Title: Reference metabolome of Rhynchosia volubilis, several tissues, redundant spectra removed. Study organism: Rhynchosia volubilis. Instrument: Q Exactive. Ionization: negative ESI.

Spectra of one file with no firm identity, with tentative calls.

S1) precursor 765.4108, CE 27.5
5–25 %: [71.014 [C3H3O2-]; 78.986 [CH3O2S-]; 79.957; 94.981 [CH3O3S-]; 122.976 [C2H3O4S-]; 148.992 [C4H5O4S-]; 164.986 [C4H5O5S-]; 225.008 [C6H9O7S-]]
> 60 %: [80.965 [HO3S-]; 765.410 [C37H65O14S- precursor]]
Annotation: Best ion formula, uncertain: C37H65O14S-. Estimated probability 0.50.

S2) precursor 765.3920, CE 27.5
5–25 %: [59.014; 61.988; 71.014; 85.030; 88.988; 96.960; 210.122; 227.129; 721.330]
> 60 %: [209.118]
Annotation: By mass alone: 85.030 C4H5O2-, 71.014 C3H3O2-, 59.014 C2H3O2-. Formula: undetermined. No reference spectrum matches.

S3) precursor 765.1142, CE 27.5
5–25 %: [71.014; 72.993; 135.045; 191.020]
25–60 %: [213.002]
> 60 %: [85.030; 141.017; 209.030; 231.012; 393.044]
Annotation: By mass alone: 85.030 C4H5O2-, 72.993 C2HO3-, 71.014 C3H3O2-. Formula: undetermined. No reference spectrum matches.

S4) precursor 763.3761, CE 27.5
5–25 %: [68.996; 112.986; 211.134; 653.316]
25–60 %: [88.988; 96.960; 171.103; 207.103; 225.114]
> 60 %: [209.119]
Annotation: By mass alone: 171.103 C9H15O3-. Formula: undetermined. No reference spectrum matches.

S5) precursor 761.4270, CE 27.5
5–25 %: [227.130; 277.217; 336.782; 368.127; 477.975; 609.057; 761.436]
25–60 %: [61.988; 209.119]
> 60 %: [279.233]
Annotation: Formula: undetermined. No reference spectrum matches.

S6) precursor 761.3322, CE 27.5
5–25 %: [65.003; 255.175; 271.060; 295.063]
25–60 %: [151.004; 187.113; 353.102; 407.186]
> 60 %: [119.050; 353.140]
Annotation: Formula: undetermined. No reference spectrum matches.

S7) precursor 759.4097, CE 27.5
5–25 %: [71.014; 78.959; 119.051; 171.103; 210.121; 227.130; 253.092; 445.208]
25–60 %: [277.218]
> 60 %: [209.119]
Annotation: By mass alone: 171.103 C9H15O3-, 71.014 C3H3O2-. Formula: undetermined. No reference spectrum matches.

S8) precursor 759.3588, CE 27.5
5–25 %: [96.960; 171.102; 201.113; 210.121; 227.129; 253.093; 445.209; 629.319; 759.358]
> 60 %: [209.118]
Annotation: By mass alone: 171.102 C9H15O3-. Formula: undetermined. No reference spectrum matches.

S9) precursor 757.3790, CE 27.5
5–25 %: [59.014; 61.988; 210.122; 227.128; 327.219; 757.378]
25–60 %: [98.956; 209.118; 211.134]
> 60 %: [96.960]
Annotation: Best ion formula, uncertain: C35H62ClO15-. Some main peaks are unassigned, so the spectrum may be mixed.

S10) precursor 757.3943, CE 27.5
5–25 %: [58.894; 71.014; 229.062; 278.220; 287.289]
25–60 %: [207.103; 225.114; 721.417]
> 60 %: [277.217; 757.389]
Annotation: Neutral losses: HCl to 721.417. By mass alone: 71.014 C3H3O2-. Formula: undetermined. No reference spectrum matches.

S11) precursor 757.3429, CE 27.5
5–25 %: [59.014 [C2H3O2-]; 71.014 [C3H3O2-]; 227.129 [C12H19O4-]; 253.094; 461.205; 671.330 [C33H51O14-]]
25–60 %: [96.960; 207.103 [C12H15O3-]; 225.113 [C12H17O4-]]
> 60 %: [209.119 [C12H17O3-]]
Annotation: Best ion formula, uncertain: C34H58ClO16-. Estimated probability 0.56.

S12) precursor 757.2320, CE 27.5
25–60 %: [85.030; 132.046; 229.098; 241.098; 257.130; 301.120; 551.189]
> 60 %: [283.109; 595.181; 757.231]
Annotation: Neutral losses: C6H10O5 to 595.181. By mass alone: 85.030 C4H5O2-. Formula: undetermined. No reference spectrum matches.

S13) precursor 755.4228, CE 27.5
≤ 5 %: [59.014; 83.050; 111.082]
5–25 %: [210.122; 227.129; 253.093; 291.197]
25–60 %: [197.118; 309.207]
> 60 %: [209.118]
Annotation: Candidate ion formulas, none certain: C39H63O14-, score 0.88. Assuming C39H63O14-: fragment formulas: 309.207 C18H29O4-, 291.197 C18H27O3-, 253.093 C9H17O8-, 227.129 C12H19O4-, 209.118 C12H17O3-, 197.118 C11H17O3-, 111.082 C7H11O-, 83.050 C5H7O-, 59.014 C2H3O2-. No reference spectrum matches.

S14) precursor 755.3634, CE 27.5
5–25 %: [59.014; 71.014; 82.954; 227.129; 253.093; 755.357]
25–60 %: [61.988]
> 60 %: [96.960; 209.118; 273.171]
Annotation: By mass alone: 71.014 C3H3O2-, 59.014 C2H3O2-. Formula: undetermined. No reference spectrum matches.

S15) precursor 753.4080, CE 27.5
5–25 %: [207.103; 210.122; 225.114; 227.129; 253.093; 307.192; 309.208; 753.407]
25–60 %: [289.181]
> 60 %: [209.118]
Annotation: Candidate ion formulas, none certain: C39H61O14-, score 0.88. Assuming C39H61O14-: main product ions: 309.208 C18H29O4-, 307.192 C18H27O4-, 289.181 C18H25O3-, 253.093 C9H17O8-, 227.129 C12H19O4-, 225.114 C12H17O4-, 209.118 C12H17O3-, 207.103 C12H15O3-. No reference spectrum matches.
